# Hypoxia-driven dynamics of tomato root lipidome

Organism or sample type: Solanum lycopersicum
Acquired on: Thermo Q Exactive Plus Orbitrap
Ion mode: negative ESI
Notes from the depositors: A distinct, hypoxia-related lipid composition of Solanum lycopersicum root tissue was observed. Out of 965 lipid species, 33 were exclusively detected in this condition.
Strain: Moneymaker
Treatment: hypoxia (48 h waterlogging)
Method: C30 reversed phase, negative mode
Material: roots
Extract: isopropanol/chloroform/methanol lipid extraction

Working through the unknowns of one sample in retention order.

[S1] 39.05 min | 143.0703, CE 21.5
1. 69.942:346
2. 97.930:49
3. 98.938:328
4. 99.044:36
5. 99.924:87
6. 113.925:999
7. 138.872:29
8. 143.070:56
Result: Reads as inorganic or metal-containing ion. Estimated probability 0.80. The spectrum may be mixed.

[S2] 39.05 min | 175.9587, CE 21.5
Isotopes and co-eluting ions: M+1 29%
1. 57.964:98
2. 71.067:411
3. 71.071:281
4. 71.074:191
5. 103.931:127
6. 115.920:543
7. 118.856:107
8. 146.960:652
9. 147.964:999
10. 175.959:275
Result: Reads as inorganic or metal-containing ion. Estimated probability 0.80.

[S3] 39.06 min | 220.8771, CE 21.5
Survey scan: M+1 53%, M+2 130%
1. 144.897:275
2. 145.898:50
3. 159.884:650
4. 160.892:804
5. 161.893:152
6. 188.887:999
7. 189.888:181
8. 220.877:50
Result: Reads as inorganic or metal-containing ion. Estimated probability 0.80.
